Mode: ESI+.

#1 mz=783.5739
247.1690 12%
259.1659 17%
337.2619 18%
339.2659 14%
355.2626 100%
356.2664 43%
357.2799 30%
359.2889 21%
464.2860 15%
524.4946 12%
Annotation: Tentative composition C48H79O8+. This scan alone may not settle the call. Eluted at 733 s.

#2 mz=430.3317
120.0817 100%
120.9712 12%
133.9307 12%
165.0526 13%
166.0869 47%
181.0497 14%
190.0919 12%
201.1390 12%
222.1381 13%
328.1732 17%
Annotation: The ion is C27H44NO3+. Eluted at 750 s.

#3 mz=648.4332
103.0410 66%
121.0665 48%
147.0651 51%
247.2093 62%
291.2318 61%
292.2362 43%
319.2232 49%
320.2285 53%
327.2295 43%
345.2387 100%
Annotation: The ion is C33H62NO11+. This scan alone may not settle the call. Eluted at 610 s.

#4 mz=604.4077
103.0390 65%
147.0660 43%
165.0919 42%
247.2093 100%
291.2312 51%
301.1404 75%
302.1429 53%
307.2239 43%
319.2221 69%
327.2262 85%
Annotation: The ion is C31H58NO10+. This scan alone may not settle the call. Eluted at 612 s.

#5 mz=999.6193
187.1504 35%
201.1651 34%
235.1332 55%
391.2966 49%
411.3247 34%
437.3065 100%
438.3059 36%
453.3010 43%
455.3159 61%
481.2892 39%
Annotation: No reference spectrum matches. Formula: undetermined. Eluted at 546 s.

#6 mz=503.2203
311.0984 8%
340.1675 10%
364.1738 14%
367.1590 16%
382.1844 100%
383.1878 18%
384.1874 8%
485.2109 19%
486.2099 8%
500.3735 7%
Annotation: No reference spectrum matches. Formula candidates: C26H35N2O6S+ (score 0.14, explains 77%). Precursor loses H2O to 485.2109. Eluted at 538 s.

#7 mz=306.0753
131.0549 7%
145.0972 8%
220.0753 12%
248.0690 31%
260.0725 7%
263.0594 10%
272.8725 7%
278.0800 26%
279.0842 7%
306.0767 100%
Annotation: Tentative composition C18H12NO4+. This scan alone may not settle the call. Eluted at 419 s.

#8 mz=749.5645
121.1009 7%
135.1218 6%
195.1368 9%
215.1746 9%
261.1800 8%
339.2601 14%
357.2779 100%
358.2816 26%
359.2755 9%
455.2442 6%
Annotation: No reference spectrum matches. Formula: undetermined. By mass alone: 121.1009 C9H13+. Eluted at 765 s.

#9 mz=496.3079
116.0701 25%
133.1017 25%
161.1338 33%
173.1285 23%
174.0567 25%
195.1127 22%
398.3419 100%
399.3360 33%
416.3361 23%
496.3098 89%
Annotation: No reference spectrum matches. Formula: undetermined. By mass alone: 133.1017 C10H13+, 116.0701 C5H10NO2+. Eluted at 392 s.

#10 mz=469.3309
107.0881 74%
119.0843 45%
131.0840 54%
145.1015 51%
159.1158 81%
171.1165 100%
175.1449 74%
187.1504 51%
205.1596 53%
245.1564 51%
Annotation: The ion is C30H45O4+. Much of the strong signal is not assigned to this ion. Eluted at 415 s.

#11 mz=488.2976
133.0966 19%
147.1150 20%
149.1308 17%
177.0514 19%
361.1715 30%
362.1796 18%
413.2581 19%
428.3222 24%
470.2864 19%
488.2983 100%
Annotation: The ion is C26H43NNaO6+. This ion alone may not settle the call. Eluted at 388 s.

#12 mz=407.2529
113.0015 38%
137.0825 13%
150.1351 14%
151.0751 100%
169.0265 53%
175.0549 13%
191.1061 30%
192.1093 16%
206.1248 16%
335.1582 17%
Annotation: Tentative composition C22H35N2O5+. This scan alone may not settle the call. Eluted at 664 s.

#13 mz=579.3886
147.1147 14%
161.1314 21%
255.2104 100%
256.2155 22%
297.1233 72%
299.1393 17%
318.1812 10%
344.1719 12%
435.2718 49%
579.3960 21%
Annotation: The ion is C33H55O8+. Eluted at 429 s.

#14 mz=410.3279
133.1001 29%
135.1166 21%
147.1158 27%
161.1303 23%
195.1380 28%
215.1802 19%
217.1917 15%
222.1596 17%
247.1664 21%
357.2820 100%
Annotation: The ion is C24H44NO4+. Eluted at 509 s.

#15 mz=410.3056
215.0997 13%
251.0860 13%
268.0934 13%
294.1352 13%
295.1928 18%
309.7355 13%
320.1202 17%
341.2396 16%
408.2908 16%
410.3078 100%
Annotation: Tentative composition C27H40NO2+. Much of the strong signal is not assigned to this ion. Eluted at 402 s.

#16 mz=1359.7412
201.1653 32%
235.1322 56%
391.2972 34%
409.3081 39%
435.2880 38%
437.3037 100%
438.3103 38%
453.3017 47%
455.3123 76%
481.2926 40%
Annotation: Likely Coreanoside F1, CC1CCC2(C(=O)OC3OC(CO)C(O)C(O)C3O)CCC3(C)C(=CCC4C5(C)CC(O)C(O)C(C)(C(=O)OC6C(O)CC7(C)C(CCC8(C)C7CC=C7C9C(C(=O)OC%10OC(CO)C(O)C(O)C%10O)(CCC(C)C9(C)O)CCC78C)C6(CO)C(=O)O)C5CCC43C)C2C1(C)O or a close isomer (C72H110O24, [M+H]+). Eluted at 385 s.

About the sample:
Species: Homo sapiens
Acquired on: maXis
Study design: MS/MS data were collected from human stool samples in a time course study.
Method: maXis instrument, MS/MS
Material: stool
Study: Human Stool Study from Human Stool
Tags: Human, Time Course, Stool
